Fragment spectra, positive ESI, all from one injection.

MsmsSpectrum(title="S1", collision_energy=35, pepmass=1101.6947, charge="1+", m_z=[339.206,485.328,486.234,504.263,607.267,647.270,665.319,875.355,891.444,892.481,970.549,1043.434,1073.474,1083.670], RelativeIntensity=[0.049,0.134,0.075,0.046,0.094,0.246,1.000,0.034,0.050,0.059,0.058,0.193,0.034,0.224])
Tentatively Aureobasidin A, CCC(C)C1NC(=O)C2CCCN2C(=O)C(Cc2ccccc2)N(C)C(=O)C(Cc2ccccc2)NC(=O)C(C(C)C)N(C)C(=O)C(C(C)CC)OC(=O)C(C(C)(C)O)N(C)C(=O)C(CC(C)C)NC(=O)C(C(C)C)N(C)C1=O or a related isomer (C60H92N8O11, [M+H]+). This scan alone may not settle the call. Observed at 1960 s.
Peaks:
970.549 C54H76N5O11+ (loss of C6H17N3)
892.481 C46H66N7O11+
Structure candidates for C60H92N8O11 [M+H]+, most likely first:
0.52 Aureobasidin A, CCC(C)C1NC(=O)C2CCCN2C(=O)C(Cc2ccccc2)N(C)C(=O)C(Cc2ccccc2)NC(=O)C(C(C)C)N(C)C(=O)C(C(C)CC)OC(=O)C(C(C)(C)O)N(C)C(=O)C(CC(C)C)NC(=O)C(C(C)C)N(C)C1=O
0.48 other

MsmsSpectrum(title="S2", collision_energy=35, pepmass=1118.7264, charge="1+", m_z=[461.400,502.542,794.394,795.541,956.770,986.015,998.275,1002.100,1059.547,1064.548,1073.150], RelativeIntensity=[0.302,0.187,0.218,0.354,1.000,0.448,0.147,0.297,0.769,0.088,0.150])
Tentative composition C60H96N9O11+. Another ion of the same compound would help confirm this. Some main peaks are unassigned, so the spectrum may be mixed. Observed at 1961 s.

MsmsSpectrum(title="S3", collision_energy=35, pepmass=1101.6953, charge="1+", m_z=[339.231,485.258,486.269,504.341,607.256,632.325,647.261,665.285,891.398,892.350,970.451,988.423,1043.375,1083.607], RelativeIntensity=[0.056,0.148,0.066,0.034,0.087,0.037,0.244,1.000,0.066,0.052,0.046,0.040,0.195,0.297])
Tentatively Aureobasidin A, CCC(C)C1NC(=O)C2CCCN2C(=O)C(Cc2ccccc2)N(C)C(=O)C(Cc2ccccc2)NC(=O)C(C(C)C)N(C)C(=O)C(C(C)CC)OC(=O)C(C(C)(C)O)N(C)C(=O)C(CC(C)C)NC(=O)C(C(C)C)N(C)C1=O or a related isomer (C60H92N8O11, [M+H]+). Observed at 1962 s.
Structure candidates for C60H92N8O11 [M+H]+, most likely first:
0.56 Aureobasidin A, CCC(C)C1NC(=O)C2CCCN2C(=O)C(Cc2ccccc2)N(C)C(=O)C(Cc2ccccc2)NC(=O)C(C(C)C)N(C)C(=O)C(C(C)CC)OC(=O)C(C(C)(C)O)N(C)C(=O)C(CC(C)C)NC(=O)C(C(C)C)N(C)C1=O
0.44 other

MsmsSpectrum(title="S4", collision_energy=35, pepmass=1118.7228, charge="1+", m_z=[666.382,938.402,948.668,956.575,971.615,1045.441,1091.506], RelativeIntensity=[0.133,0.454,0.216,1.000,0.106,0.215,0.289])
Tentatively Aureobasidin A, CCC(C)C1NC(=O)C2CCCN2C(=O)C(Cc2ccccc2)N(C)C(=O)C(Cc2ccccc2)NC(=O)C(C(C)C)N(C)C(=O)C(C(C)CC)OC(=O)C(C(C)(C)O)N(C)C(=O)C(CC(C)C)NC(=O)C(C(C)C)N(C)C1=O or a related isomer (C60H92N8O11, [M+NH4]+). Another ion of the same compound would help confirm this. Observed at 1963 s.

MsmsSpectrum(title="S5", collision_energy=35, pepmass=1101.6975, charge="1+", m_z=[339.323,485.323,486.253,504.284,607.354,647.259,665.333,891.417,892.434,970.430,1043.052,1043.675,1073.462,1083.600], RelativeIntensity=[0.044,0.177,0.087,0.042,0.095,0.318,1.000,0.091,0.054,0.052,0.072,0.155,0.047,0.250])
Tentatively Aureobasidin A, CCC(C)C1NC(=O)C2CCCN2C(=O)C(Cc2ccccc2)N(C)C(=O)C(Cc2ccccc2)NC(=O)C(C(C)C)N(C)C(=O)C(C(C)CC)OC(=O)C(C(C)(C)O)N(C)C(=O)C(CC(C)C)NC(=O)C(C(C)C)N(C)C1=O or a related isomer (C60H92N8O11, [M+H]+). This scan alone may not settle the call. Observed at 1964 s.
Structure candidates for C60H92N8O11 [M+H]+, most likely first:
0.52 Aureobasidin A, CCC(C)C1NC(=O)C2CCCN2C(=O)C(Cc2ccccc2)N(C)C(=O)C(Cc2ccccc2)NC(=O)C(C(C)C)N(C)C(=O)C(C(C)CC)OC(=O)C(C(C)(C)O)N(C)C(=O)C(CC(C)C)NC(=O)C(C(C)C)N(C)C1=O
0.07 CCC(C)C1OC(=O)C(C(C)(C)O)N(C)C(=O)C(CC(C)C)NC(=O)C(C(C)C)N(C)C(=O)C(CC(C)C)NC(=O)C2CCCN2C(=O)C(Cc2ccccc2)N(C)C(=O)C(Cc2ccccc2)NC(=O)C(C(C)C)N(C)C1=O
0.03 CCC(C)C1NC(=O)C2CCCN2C(=O)C(Cc2ccccc2)N(C)C(=O)C(Cc2ccccc2)NC(=O)C(C(C)C)N(C)C(=O)C(C(C)CC)OC(=O)C(C(O)CC)N(C)C(=O)C(CC(C)C)NC(=O)C(C(C)C)N(C)C1=O
0.38 other

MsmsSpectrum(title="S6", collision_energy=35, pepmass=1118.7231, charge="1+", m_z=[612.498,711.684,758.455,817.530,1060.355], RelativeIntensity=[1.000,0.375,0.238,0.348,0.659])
Tentative composition C60H96N9O11+. Another ion of the same compound would help confirm this. Some main peaks are unassigned, so the spectrum may be mixed. Observed at 1965 s.

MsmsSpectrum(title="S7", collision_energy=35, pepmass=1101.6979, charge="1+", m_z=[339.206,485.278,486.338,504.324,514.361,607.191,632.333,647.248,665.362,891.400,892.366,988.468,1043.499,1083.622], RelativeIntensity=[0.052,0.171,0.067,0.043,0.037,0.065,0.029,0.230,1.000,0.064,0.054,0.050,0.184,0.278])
Tentatively Aureobasidin A, CCC(C)C1NC(=O)C2CCCN2C(=O)C(Cc2ccccc2)N(C)C(=O)C(Cc2ccccc2)NC(=O)C(C(C)C)N(C)C(=O)C(C(C)CC)OC(=O)C(C(C)(C)O)N(C)C(=O)C(CC(C)C)NC(=O)C(C(C)C)N(C)C1=O or a related isomer (C60H92N8O11, [M+H]+). This scan alone may not settle the call. Observed at 1966 s.
Structure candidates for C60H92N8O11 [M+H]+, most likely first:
0.52 Aureobasidin A, CCC(C)C1NC(=O)C2CCCN2C(=O)C(Cc2ccccc2)N(C)C(=O)C(Cc2ccccc2)NC(=O)C(C(C)C)N(C)C(=O)C(C(C)CC)OC(=O)C(C(C)(C)O)N(C)C(=O)C(CC(C)C)NC(=O)C(C(C)C)N(C)C1=O
0.07 CCC(C)C1OC(=O)C(C(C)(C)O)N(C)C(=O)C(CC(C)C)NC(=O)C(C(C)C)N(C)C(=O)C(CC(C)C)NC(=O)C2CCCN2C(=O)C(Cc2ccccc2)N(C)C(=O)C(Cc2ccccc2)NC(=O)C(C(C)C)N(C)C1=O
0.03 CCC(C)C1NC(=O)C2CCCN2C(=O)C(Cc2ccccc2)N(C)C(=O)C(Cc2ccccc2)NC(=O)C(C(C)C)N(C)C(=O)C(C(C)CC)OC(=O)C(C(O)CC)N(C)C(=O)C(CC(C)C)NC(=O)C(C(C)C)N(C)C1=O
0.38 other

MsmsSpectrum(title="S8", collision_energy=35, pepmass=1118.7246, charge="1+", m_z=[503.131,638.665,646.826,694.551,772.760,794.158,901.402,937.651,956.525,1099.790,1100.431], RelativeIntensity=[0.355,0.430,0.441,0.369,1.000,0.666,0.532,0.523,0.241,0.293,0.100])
Tentative composition C60H96N9O11+. Another ion of the same compound would help confirm this. Observed at 1967 s.

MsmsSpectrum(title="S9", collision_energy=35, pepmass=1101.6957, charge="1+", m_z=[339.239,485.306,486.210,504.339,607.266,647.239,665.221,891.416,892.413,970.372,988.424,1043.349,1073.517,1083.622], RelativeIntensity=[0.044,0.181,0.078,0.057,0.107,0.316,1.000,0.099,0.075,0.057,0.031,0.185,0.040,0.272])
Tentatively Aureobasidin A, CCC(C)C1NC(=O)C2CCCN2C(=O)C(Cc2ccccc2)N(C)C(=O)C(Cc2ccccc2)NC(=O)C(C(C)C)N(C)C(=O)C(C(C)CC)OC(=O)C(C(C)(C)O)N(C)C(=O)C(CC(C)C)NC(=O)C(C(C)C)N(C)C1=O or a related isomer (C60H92N8O11, [M+H]+). Observed at 1967 s.
Peaks:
665.221 C31H33N6O11+
Structure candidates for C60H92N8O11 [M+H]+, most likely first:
0.56 Aureobasidin A, CCC(C)C1NC(=O)C2CCCN2C(=O)C(Cc2ccccc2)N(C)C(=O)C(Cc2ccccc2)NC(=O)C(C(C)C)N(C)C(=O)C(C(C)CC)OC(=O)C(C(C)(C)O)N(C)C(=O)C(CC(C)C)NC(=O)C(C(C)C)N(C)C1=O
0.09 CCC(C)C1OC(=O)C(C(C)(C)O)N(C)C(=O)C(CC(C)C)NC(=O)C(C(C)C)N(C)C(=O)C(CC(C)C)NC(=O)C2CCCN2C(=O)C(Cc2ccccc2)N(C)C(=O)C(Cc2ccccc2)NC(=O)C(C(C)C)N(C)C1=O
0.03 CCC(C)C1NC(=O)C2CCCN2C(=O)C(Cc2ccccc2)N(C)C(=O)C(Cc2ccccc2)NC(=O)C(C(C)C)N(C)C(=O)C(C(C)CC)OC(=O)C(C(O)CC)N(C)C(=O)C(CC(C)C)NC(=O)C(C(C)C)N(C)C1=O
0.32 other

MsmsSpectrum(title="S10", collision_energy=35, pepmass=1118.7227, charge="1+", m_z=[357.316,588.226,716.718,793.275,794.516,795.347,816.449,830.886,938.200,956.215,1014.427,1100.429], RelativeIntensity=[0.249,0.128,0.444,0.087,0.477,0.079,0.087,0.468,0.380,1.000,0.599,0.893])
Tentative composition C60H96N9O11+. Another ion of the same compound would help confirm this. Some main peaks are unassigned, so the spectrum may be mixed. Observed at 1969 s.

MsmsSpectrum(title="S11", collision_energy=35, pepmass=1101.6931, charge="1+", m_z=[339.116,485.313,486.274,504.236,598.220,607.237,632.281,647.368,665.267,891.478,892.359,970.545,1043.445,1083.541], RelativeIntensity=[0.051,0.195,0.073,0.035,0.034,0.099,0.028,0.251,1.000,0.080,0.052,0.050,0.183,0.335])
Tentatively Aureobasidin A, CCC(C)C1NC(=O)C2CCCN2C(=O)C(Cc2ccccc2)N(C)C(=O)C(Cc2ccccc2)NC(=O)C(C(C)C)N(C)C(=O)C(C(C)CC)OC(=O)C(C(C)(C)O)N(C)C(=O)C(CC(C)C)NC(=O)C(C(C)C)N(C)C1=O or a related isomer (C60H92N8O11, [M+H]+). This scan alone may not settle the call. Observed at 1970 s.
Peaks:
891.478 C47H67N6O11+
Structure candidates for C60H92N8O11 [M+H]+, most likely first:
0.52 Aureobasidin A, CCC(C)C1NC(=O)C2CCCN2C(=O)C(Cc2ccccc2)N(C)C(=O)C(Cc2ccccc2)NC(=O)C(C(C)C)N(C)C(=O)C(C(C)CC)OC(=O)C(C(C)(C)O)N(C)C(=O)C(CC(C)C)NC(=O)C(C(C)C)N(C)C1=O
0.07 CCC(C)C1OC(=O)C(C(C)(C)O)N(C)C(=O)C(CC(C)C)NC(=O)C(C(C)C)N(C)C(=O)C(CC(C)C)NC(=O)C2CCCN2C(=O)C(Cc2ccccc2)N(C)C(=O)C(Cc2ccccc2)NC(=O)C(C(C)C)N(C)C1=O
0.03 CCC(C)C1NC(=O)C2CCCN2C(=O)C(Cc2ccccc2)N(C)C(=O)C(Cc2ccccc2)NC(=O)C(C(C)C)N(C)C(=O)C(C(C)CC)OC(=O)C(C(O)CC)N(C)C(=O)C(CC(C)C)NC(=O)C(C(C)C)N(C)C1=O
0.38 other

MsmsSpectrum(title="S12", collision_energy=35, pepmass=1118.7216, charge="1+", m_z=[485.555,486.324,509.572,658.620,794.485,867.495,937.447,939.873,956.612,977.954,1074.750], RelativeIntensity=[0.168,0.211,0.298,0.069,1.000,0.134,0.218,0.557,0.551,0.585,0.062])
Tentatively Aureobasidin A, CCC(C)C1NC(=O)C2CCCN2C(=O)C(Cc2ccccc2)N(C)C(=O)C(Cc2ccccc2)NC(=O)C(C(C)C)N(C)C(=O)C(C(C)CC)OC(=O)C(C(C)(C)O)N(C)C(=O)C(CC(C)C)NC(=O)C(C(C)C)N(C)C1=O or a related isomer (C60H92N8O11, [M+NH4]+). Another ion of the same compound would help confirm this. Observed at 1971 s.
Peaks:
509.572 C34H73N2+

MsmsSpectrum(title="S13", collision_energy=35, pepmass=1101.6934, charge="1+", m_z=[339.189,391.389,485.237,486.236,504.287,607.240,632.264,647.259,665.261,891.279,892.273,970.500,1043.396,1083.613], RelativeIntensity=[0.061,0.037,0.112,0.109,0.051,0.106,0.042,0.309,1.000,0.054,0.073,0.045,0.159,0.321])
Tentatively Aureobasidin A, CCC(C)C1NC(=O)C2CCCN2C(=O)C(Cc2ccccc2)N(C)C(=O)C(Cc2ccccc2)NC(=O)C(C(C)C)N(C)C(=O)C(C(C)CC)OC(=O)C(C(C)(C)O)N(C)C(=O)C(CC(C)C)NC(=O)C(C(C)C)N(C)C1=O or a related isomer (C60H92N8O11, [M+H]+). This scan alone may not settle the call. Observed at 1972 s.
Structure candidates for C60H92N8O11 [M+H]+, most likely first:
0.52 Aureobasidin A, CCC(C)C1NC(=O)C2CCCN2C(=O)C(Cc2ccccc2)N(C)C(=O)C(Cc2ccccc2)NC(=O)C(C(C)C)N(C)C(=O)C(C(C)CC)OC(=O)C(C(C)(C)O)N(C)C(=O)C(CC(C)C)NC(=O)C(C(C)C)N(C)C1=O
0.07 CCC(C)C1OC(=O)C(C(C)(C)O)N(C)C(=O)C(CC(C)C)NC(=O)C(C(C)C)N(C)C(=O)C(CC(C)C)NC(=O)C2CCCN2C(=O)C(Cc2ccccc2)N(C)C(=O)C(Cc2ccccc2)NC(=O)C(C(C)C)N(C)C1=O
0.03 CCC(C)C1NC(=O)C2CCCN2C(=O)C(Cc2ccccc2)N(C)C(=O)C(Cc2ccccc2)NC(=O)C(C(C)C)N(C)C(=O)C(C(C)CC)OC(=O)C(C(O)CC)N(C)C(=O)C(CC(C)C)NC(=O)C(C(C)C)N(C)C1=O
0.38 other

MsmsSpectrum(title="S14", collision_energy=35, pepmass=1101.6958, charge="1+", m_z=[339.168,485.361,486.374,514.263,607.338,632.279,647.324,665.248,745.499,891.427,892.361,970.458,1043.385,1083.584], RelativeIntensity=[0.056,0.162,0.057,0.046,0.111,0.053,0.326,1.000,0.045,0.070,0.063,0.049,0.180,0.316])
Tentatively Aureobasidin A, CCC(C)C1NC(=O)C2CCCN2C(=O)C(Cc2ccccc2)N(C)C(=O)C(Cc2ccccc2)NC(=O)C(C(C)C)N(C)C(=O)C(C(C)CC)OC(=O)C(C(C)(C)O)N(C)C(=O)C(CC(C)C)NC(=O)C(C(C)C)N(C)C1=O or a related isomer (C60H92N8O11, [M+H]+). This scan alone may not settle the call. Observed at 1974 s.
Peaks:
665.248 C33H37N4O11+
Structure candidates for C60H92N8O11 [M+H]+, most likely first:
0.52 Aureobasidin A, CCC(C)C1NC(=O)C2CCCN2C(=O)C(Cc2ccccc2)N(C)C(=O)C(Cc2ccccc2)NC(=O)C(C(C)C)N(C)C(=O)C(C(C)CC)OC(=O)C(C(C)(C)O)N(C)C(=O)C(CC(C)C)NC(=O)C(C(C)C)N(C)C1=O
0.07 CCC(C)C1OC(=O)C(C(C)(C)O)N(C)C(=O)C(CC(C)C)NC(=O)C(C(C)C)N(C)C(=O)C(CC(C)C)NC(=O)C2CCCN2C(=O)C(Cc2ccccc2)N(C)C(=O)C(Cc2ccccc2)NC(=O)C(C(C)C)N(C)C1=O
0.03 CCC(C)C1NC(=O)C2CCCN2C(=O)C(Cc2ccccc2)N(C)C(=O)C(Cc2ccccc2)NC(=O)C(C(C)C)N(C)C(=O)C(C(C)CC)OC(=O)C(C(O)CC)N(C)C(=O)C(CC(C)C)NC(=O)C(C(C)C)N(C)C1=O
0.38 other

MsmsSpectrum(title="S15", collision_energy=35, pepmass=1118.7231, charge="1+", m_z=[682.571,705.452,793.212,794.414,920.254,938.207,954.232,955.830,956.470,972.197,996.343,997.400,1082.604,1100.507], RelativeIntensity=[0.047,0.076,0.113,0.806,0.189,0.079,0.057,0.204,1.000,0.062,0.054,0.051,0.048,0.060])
Tentative composition C60H96N9O11+. Another ion of the same compound would help confirm this. Some main peaks are unassigned, so the spectrum may be mixed. Observed at 1977 s.

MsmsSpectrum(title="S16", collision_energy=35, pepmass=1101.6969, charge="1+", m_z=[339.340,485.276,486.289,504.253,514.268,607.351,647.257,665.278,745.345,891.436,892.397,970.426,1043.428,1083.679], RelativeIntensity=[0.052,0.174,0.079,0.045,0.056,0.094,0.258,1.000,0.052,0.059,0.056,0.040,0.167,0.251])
Tentatively Aureobasidin A, CCC(C)C1NC(=O)C2CCCN2C(=O)C(Cc2ccccc2)N(C)C(=O)C(Cc2ccccc2)NC(=O)C(C(C)C)N(C)C(=O)C(C(C)CC)OC(=O)C(C(C)(C)O)N(C)C(=O)C(CC(C)C)NC(=O)C(C(C)C)N(C)C1=O or a related isomer (C60H92N8O11, [M+H]+). This scan alone may not settle the call. Observed at 1978 s.
Peaks:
1083.679 C60H91N8O10+ (loss of H2O)
665.278 C34H41N4O10+
339.340 C21H43N2O+
Structure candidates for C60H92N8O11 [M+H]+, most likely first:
0.52 Aureobasidin A, CCC(C)C1NC(=O)C2CCCN2C(=O)C(Cc2ccccc2)N(C)C(=O)C(Cc2ccccc2)NC(=O)C(C(C)C)N(C)C(=O)C(C(C)CC)OC(=O)C(C(C)(C)O)N(C)C(=O)C(CC(C)C)NC(=O)C(C(C)C)N(C)C1=O
0.03 CCC(C)C1OC(=O)C(C(C)(C)O)N(C)C(=O)C(CC(C)C)NC(=O)C(C(C)C)N(C)C(=O)C(CC(C)C)NC(=O)C2CCCN2C(=O)C(Cc2ccccc2)N(C)C(=O)C(Cc2ccccc2)NC(=O)C(C(C)C)N(C)C1=O
0.45 other

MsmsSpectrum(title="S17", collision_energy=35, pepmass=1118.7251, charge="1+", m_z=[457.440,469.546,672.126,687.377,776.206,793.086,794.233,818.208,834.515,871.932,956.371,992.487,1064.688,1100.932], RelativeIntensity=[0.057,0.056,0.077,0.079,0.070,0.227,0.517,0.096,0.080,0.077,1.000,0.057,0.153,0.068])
Tentative composition C60H96N9O11+. Another ion of the same compound would help confirm this. Some main peaks are unassigned, so the spectrum may be mixed. Observed at 1979 s.

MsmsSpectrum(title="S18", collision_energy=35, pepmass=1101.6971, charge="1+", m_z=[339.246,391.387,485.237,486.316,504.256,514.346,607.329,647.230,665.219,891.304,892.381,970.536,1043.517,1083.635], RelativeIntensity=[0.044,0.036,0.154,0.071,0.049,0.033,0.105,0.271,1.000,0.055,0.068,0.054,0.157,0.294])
Tentatively Aureobasidin A, CCC(C)C1NC(=O)C2CCCN2C(=O)C(Cc2ccccc2)N(C)C(=O)C(Cc2ccccc2)NC(=O)C(C(C)C)N(C)C(=O)C(C(C)CC)OC(=O)C(C(C)(C)O)N(C)C(=O)C(CC(C)C)NC(=O)C(C(C)C)N(C)C1=O or a related isomer (C60H92N8O11, [M+H]+). This scan alone may not settle the call. Observed at 1980 s.
Peaks:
665.219 C31H33N6O11+
647.230 C33H35N4O10+
Structure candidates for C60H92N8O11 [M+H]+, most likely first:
0.52 Aureobasidin A, CCC(C)C1NC(=O)C2CCCN2C(=O)C(Cc2ccccc2)N(C)C(=O)C(Cc2ccccc2)NC(=O)C(C(C)C)N(C)C(=O)C(C(C)CC)OC(=O)C(C(C)(C)O)N(C)C(=O)C(CC(C)C)NC(=O)C(C(C)C)N(C)C1=O
0.03 CCC(C)C1OC(=O)C(C(C)(C)O)N(C)C(=O)C(CC(C)C)NC(=O)C(C(C)C)N(C)C(=O)C(CC(C)C)NC(=O)C2CCCN2C(=O)C(Cc2ccccc2)N(C)C(=O)C(Cc2ccccc2)NC(=O)C(C(C)C)N(C)C1=O
0.45 other

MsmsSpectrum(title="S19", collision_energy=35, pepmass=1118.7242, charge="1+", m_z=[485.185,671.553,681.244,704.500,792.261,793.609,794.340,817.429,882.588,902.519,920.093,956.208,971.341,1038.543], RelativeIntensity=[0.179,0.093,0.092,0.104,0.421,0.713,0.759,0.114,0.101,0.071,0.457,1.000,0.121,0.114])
Tentative composition C60H96N9O11+. Another ion of the same compound would help confirm this. Some main peaks are unassigned, so the spectrum may be mixed. Observed at 1981 s.

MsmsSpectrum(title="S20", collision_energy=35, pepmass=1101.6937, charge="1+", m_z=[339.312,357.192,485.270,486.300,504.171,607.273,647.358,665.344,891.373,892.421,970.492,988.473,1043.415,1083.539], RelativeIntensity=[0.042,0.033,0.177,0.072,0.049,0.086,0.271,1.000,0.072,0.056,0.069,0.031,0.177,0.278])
Tentatively Aureobasidin A, CCC(C)C1NC(=O)C2CCCN2C(=O)C(Cc2ccccc2)N(C)C(=O)C(Cc2ccccc2)NC(=O)C(C(C)C)N(C)C(=O)C(C(C)CC)OC(=O)C(C(C)(C)O)N(C)C(=O)C(CC(C)C)NC(=O)C(C(C)C)N(C)C1=O or a related isomer (C60H92N8O11, [M+H]+). Observed at 1982 s.
Peaks:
339.312 C19H39N4O+
Structure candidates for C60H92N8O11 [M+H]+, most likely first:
0.56 Aureobasidin A, CCC(C)C1NC(=O)C2CCCN2C(=O)C(Cc2ccccc2)N(C)C(=O)C(Cc2ccccc2)NC(=O)C(C(C)C)N(C)C(=O)C(C(C)CC)OC(=O)C(C(C)(C)O)N(C)C(=O)C(CC(C)C)NC(=O)C(C(C)C)N(C)C1=O
0.44 other

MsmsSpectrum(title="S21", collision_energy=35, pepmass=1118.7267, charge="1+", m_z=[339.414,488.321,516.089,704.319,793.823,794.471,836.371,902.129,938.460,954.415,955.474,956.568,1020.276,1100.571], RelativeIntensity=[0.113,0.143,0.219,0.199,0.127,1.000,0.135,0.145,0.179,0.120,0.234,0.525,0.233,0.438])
Tentative composition C60H96N9O11+. Another ion of the same compound would help confirm this. Observed at 1983 s.

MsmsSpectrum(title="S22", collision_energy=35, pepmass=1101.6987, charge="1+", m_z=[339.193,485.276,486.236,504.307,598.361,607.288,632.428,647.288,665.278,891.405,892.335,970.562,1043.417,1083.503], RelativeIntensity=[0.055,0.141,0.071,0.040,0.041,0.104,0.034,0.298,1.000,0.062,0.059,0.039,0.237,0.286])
Tentatively Aureobasidin A, CCC(C)C1NC(=O)C2CCCN2C(=O)C(Cc2ccccc2)N(C)C(=O)C(Cc2ccccc2)NC(=O)C(C(C)C)N(C)C(=O)C(C(C)CC)OC(=O)C(C(C)(C)O)N(C)C(=O)C(CC(C)C)NC(=O)C(C(C)C)N(C)C1=O or a related isomer (C60H92N8O11, [M+H]+). This scan alone may not settle the call. Observed at 1984 s.
Peaks:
665.278 C34H41N4O10+
Structure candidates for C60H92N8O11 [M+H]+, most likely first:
0.52 Aureobasidin A, CCC(C)C1NC(=O)C2CCCN2C(=O)C(Cc2ccccc2)N(C)C(=O)C(Cc2ccccc2)NC(=O)C(C(C)C)N(C)C(=O)C(C(C)CC)OC(=O)C(C(C)(C)O)N(C)C(=O)C(CC(C)C)NC(=O)C(C(C)C)N(C)C1=O
0.03 CCC(C)C1OC(=O)C(C(C)(C)O)N(C)C(=O)C(CC(C)C)NC(=O)C(C(C)C)N(C)C(=O)C(CC(C)C)NC(=O)C2CCCN2C(=O)C(Cc2ccccc2)N(C)C(=O)C(Cc2ccccc2)NC(=O)C(C(C)C)N(C)C1=O
0.45 other

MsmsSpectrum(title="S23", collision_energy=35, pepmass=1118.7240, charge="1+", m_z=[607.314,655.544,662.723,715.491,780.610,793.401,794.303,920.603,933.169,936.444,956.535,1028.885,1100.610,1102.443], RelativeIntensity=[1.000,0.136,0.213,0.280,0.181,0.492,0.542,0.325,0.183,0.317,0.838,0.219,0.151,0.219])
Tentative composition C60H96N9O11+. Another ion of the same compound would help confirm this. Some main peaks are unassigned, so the spectrum may be mixed. Observed at 1985 s.

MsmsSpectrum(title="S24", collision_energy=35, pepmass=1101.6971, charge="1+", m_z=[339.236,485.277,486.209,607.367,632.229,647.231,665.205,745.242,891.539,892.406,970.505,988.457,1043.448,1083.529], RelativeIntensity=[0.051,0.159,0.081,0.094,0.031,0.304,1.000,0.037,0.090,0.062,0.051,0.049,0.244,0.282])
Tentatively Aureobasidin A, CCC(C)C1NC(=O)C2CCCN2C(=O)C(Cc2ccccc2)N(C)C(=O)C(Cc2ccccc2)NC(=O)C(C(C)C)N(C)C(=O)C(C(C)CC)OC(=O)C(C(C)(C)O)N(C)C(=O)C(CC(C)C)NC(=O)C(C(C)C)N(C)C1=O or a related isomer (C60H92N8O11, [M+H]+). This scan alone may not settle the call. Observed at 1986 s.
Peaks:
647.231 C33H35N4O10+
Structure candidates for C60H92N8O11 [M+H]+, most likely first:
0.52 Aureobasidin A, CCC(C)C1NC(=O)C2CCCN2C(=O)C(Cc2ccccc2)N(C)C(=O)C(Cc2ccccc2)NC(=O)C(C(C)C)N(C)C(=O)C(C(C)CC)OC(=O)C(C(C)(C)O)N(C)C(=O)C(CC(C)C)NC(=O)C(C(C)C)N(C)C1=O
0.03 CCC(C)C1OC(=O)C(C(C)(C)O)N(C)C(=O)C(CC(C)C)NC(=O)C(C(C)C)N(C)C(=O)C(CC(C)C)NC(=O)C2CCCN2C(=O)C(Cc2ccccc2)N(C)C(=O)C(Cc2ccccc2)NC(=O)C(C(C)C)N(C)C1=O
0.45 other

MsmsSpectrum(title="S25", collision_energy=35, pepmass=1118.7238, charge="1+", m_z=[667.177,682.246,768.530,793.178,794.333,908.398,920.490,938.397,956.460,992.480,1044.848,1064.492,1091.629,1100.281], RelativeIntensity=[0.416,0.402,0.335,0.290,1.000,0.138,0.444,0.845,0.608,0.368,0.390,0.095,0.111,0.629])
Tentative composition C60H96N9O11+. Another ion of the same compound would help confirm this. Some main peaks are unassigned, so the spectrum may be mixed. Observed at 1987 s.

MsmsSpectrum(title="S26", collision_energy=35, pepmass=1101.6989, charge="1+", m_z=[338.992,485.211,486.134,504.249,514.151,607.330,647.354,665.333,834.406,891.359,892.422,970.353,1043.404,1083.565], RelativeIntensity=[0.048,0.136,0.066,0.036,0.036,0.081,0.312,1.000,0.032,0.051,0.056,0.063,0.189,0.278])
Tentatively Aureobasidin A, CCC(C)C1NC(=O)C2CCCN2C(=O)C(Cc2ccccc2)N(C)C(=O)C(Cc2ccccc2)NC(=O)C(C(C)C)N(C)C(=O)C(C(C)CC)OC(=O)C(C(C)(C)O)N(C)C(=O)C(CC(C)C)NC(=O)C(C(C)C)N(C)C1=O or a related isomer (C60H92N8O11, [M+H]+). This scan alone may not settle the call. Observed at 1988 s.
Structure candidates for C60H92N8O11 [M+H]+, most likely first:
0.52 Aureobasidin A, CCC(C)C1NC(=O)C2CCCN2C(=O)C(Cc2ccccc2)N(C)C(=O)C(Cc2ccccc2)NC(=O)C(C(C)C)N(C)C(=O)C(C(C)CC)OC(=O)C(C(C)(C)O)N(C)C(=O)C(CC(C)C)NC(=O)C(C(C)C)N(C)C1=O
0.04 CCC(C)C1OC(=O)C(C(C)(C)O)N(C)C(=O)C(CC(C)C)NC(=O)C(C(C)C)N(C)C(=O)C(CC(C)C)NC(=O)C2CCCN2C(=O)C(Cc2ccccc2)N(C)C(=O)C(Cc2ccccc2)NC(=O)C(C(C)C)N(C)C1=O
0.44 other

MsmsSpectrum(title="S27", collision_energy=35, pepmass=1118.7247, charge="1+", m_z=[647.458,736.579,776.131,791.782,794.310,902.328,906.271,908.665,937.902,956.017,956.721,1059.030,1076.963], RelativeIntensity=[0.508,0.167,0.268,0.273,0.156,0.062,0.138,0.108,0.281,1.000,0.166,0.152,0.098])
Tentative composition C60H96N9O11+. Another ion of the same compound would help confirm this. Some main peaks are unassigned, so the spectrum may be mixed. Observed at 1989 s.

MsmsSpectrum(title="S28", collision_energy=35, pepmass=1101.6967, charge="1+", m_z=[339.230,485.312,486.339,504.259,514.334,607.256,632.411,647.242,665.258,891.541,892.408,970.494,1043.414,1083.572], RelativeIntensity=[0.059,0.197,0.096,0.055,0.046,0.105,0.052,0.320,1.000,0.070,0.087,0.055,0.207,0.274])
Tentatively Aureobasidin A, CCC(C)C1NC(=O)C2CCCN2C(=O)C(Cc2ccccc2)N(C)C(=O)C(Cc2ccccc2)NC(=O)C(C(C)C)N(C)C(=O)C(C(C)CC)OC(=O)C(C(C)(C)O)N(C)C(=O)C(CC(C)C)NC(=O)C(C(C)C)N(C)C1=O or a related isomer (C60H92N8O11, [M+H]+). Observed at 1990 s.
Peaks:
665.258 C32H37N6O10+
Structure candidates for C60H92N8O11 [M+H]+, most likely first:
0.56 Aureobasidin A, CCC(C)C1NC(=O)C2CCCN2C(=O)C(Cc2ccccc2)N(C)C(=O)C(Cc2ccccc2)NC(=O)C(C(C)C)N(C)C(=O)C(C(C)CC)OC(=O)C(C(C)(C)O)N(C)C(=O)C(CC(C)C)NC(=O)C(C(C)C)N(C)C1=O
0.04 CCC(C)C1OC(=O)C(C(C)(C)O)N(C)C(=O)C(CC(C)C)NC(=O)C(C(C)C)N(C)C(=O)C(CC(C)C)NC(=O)C2CCCN2C(=O)C(Cc2ccccc2)N(C)C(=O)C(Cc2ccccc2)NC(=O)C(C(C)C)N(C)C1=O
0.40 other

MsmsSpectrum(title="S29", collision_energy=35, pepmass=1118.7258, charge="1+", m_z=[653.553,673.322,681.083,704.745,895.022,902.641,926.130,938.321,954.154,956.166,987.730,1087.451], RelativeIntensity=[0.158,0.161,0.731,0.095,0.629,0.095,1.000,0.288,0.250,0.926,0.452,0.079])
Tentative composition C60H96N9O11+. Another ion of the same compound would help confirm this. Some main peaks are unassigned, so the spectrum may be mixed. Observed at 1991 s.

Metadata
Species named by the depositors: Brassica oleracea var. capitata
MS platform: LTQ-FT (Thermo Fisher Scientific)
Run details: tissue: leaf; cultivar: Satsuki Jouou; organism: Brassica oleracea var. capitata
Project: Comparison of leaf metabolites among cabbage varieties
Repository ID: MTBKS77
